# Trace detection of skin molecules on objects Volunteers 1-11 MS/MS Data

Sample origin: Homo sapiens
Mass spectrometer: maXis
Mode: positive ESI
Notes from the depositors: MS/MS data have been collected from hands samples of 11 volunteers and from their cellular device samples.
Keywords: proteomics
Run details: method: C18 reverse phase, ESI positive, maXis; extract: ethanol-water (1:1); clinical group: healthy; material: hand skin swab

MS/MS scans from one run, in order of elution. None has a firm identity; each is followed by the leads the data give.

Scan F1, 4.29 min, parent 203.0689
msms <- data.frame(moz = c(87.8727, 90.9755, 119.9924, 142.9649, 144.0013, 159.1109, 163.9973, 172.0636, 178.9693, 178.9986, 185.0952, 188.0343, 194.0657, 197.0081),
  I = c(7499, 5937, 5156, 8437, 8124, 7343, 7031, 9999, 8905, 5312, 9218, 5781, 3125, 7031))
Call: Tentative composition C10H12NaO3+. Another ion of the same compound would help confirm this. Some main peaks are unassigned, so the spectrum may be mixed.

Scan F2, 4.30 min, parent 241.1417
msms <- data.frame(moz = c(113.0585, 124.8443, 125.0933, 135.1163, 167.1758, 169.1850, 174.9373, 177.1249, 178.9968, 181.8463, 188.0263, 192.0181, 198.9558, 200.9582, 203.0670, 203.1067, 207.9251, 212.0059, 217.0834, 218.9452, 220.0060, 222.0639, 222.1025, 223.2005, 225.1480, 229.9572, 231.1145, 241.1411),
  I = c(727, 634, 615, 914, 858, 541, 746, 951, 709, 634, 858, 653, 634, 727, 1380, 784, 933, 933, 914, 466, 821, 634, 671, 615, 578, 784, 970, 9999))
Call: Tentative composition C11H22NaO4+. Another ion of the same compound would help confirm this.

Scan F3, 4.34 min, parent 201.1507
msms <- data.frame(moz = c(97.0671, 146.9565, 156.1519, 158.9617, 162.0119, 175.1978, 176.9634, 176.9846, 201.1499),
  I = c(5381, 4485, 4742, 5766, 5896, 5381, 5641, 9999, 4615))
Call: Tentative composition C11H21O3+. Another ion of the same compound would help confirm this. Some main peaks are unassigned, so the spectrum may be mixed.

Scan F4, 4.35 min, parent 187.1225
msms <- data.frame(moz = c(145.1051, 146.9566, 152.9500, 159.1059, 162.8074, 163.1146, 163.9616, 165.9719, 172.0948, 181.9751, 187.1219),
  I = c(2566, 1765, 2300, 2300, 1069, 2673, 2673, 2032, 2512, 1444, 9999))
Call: Ion formula C10H16N2Na+; adduct and structure open. Another ion of the same compound would help confirm this. Some main peaks are unassigned, so the spectrum may be mixed.

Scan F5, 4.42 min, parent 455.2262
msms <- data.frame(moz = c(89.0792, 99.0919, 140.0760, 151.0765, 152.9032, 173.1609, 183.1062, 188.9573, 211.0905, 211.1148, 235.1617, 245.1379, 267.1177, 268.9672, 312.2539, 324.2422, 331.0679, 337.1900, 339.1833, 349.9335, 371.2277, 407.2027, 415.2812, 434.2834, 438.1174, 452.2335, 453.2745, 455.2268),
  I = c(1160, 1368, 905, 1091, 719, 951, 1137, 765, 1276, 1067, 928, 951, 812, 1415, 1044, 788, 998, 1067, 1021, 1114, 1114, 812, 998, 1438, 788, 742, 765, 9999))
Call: Tentative composition C21H36NaO9+. Another ion of the same compound would help confirm this.

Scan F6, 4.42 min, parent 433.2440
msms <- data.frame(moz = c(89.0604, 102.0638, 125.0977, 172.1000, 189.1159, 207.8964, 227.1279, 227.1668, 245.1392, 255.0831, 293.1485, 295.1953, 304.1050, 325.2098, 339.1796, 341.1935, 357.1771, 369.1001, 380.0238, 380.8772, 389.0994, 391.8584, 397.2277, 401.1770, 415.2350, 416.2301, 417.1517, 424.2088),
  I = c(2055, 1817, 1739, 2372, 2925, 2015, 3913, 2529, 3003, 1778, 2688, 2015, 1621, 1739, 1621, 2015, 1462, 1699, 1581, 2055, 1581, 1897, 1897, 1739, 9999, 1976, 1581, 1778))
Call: Tentative composition C21H37O9+. A better scan would help confirm this. Some main peaks are unassigned, so the spectrum may be mixed.

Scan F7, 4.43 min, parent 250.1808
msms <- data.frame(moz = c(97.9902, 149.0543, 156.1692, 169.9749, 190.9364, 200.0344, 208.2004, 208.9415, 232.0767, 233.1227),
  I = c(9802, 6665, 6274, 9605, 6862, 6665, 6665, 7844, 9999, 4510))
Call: Tentative composition C13H25NNaO2+. Another ion of the same compound would help confirm this. Some main peaks are unassigned, so the spectrum may be mixed.

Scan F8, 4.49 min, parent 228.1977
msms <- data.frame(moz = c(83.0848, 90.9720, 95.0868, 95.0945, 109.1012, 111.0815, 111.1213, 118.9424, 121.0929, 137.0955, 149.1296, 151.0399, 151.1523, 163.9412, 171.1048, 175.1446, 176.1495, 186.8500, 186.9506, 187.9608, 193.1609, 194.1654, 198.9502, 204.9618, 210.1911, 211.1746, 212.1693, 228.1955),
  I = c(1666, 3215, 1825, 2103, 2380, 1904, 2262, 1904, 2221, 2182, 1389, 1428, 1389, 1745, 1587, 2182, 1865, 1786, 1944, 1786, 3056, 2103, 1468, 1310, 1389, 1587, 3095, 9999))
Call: Ion formula C13H26NO2+; adduct and structure open. Some main peaks are unassigned, so the spectrum may be mixed.

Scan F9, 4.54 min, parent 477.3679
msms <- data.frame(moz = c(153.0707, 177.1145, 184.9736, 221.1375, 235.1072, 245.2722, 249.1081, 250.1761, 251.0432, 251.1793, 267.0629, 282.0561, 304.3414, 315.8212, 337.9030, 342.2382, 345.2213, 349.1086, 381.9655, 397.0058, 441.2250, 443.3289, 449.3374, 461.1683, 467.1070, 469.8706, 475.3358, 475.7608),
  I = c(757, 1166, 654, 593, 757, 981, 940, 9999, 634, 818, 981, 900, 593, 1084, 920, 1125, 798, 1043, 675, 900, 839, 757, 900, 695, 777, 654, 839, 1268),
  assignment = c("C12H9+", NA, NA, NA, NA, NA, "C12H18NaO4+", "C13H25NNaO2+", NA, NA, NA, NA, NA, NA, NA, NA, NA, NA, NA, NA, NA, NA, "C24H46N2NaO4+ loss of C2H4", NA, NA, NA, NA, NA))
Call: Tentatively 1-(heptan-2-ylamino)cyclopentane-1-carboxylic acid, CCCCCC(C)NC1(C(=O)O)CCCC1 (C13H25NO2, [2M+Na]+). Another ion of the same compound would help confirm this.

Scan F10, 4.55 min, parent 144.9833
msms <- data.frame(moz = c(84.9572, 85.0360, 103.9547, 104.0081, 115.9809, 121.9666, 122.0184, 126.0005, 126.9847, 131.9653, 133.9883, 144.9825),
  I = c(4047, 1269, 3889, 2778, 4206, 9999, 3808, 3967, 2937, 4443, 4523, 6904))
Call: Tentative composition C5H2N2NaS+. The call may need more than this one scan. Some main peaks are unassigned, so the spectrum may be mixed.

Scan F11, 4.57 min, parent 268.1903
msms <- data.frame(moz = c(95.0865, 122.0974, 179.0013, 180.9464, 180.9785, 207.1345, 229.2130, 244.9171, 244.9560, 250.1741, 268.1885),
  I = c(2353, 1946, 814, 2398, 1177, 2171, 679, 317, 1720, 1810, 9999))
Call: No confident formula. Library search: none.

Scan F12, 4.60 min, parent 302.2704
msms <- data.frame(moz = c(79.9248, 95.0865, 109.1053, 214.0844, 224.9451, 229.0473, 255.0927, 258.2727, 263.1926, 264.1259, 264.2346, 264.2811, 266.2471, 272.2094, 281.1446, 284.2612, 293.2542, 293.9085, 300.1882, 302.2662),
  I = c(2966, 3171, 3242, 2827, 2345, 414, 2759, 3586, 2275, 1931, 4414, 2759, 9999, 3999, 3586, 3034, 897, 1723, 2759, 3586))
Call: Losses from the precursor: 2 H2O to 266.2471. No confident formula. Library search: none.

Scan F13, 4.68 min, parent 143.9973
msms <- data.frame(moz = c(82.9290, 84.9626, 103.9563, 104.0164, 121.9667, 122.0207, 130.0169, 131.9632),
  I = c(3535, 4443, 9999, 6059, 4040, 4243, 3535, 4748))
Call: Likely inorganic or metal-containing ion. A better scan would help confirm this.

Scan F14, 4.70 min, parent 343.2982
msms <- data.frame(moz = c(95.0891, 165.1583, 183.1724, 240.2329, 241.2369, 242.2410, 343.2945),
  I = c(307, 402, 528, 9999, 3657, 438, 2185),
  assignment = c(NA, NA, NA, "C15H30NO+", NA, NA, "C19H39N2O3+ precursor"))
Call: Ion formula C19H39N2O3+; adduct and structure open. A better scan would help confirm this.

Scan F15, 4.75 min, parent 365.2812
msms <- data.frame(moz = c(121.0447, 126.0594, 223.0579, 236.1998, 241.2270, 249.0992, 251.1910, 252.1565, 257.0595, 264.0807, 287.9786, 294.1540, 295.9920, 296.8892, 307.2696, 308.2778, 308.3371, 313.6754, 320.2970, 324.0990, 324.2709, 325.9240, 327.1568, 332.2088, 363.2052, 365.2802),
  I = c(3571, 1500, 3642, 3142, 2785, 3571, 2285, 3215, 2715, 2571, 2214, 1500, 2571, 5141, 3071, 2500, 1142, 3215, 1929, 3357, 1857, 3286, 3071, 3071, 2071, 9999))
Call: Tentative composition C19H38N2NaO3+. A better scan would help confirm this. Some main peaks are unassigned, so the spectrum may be mixed.
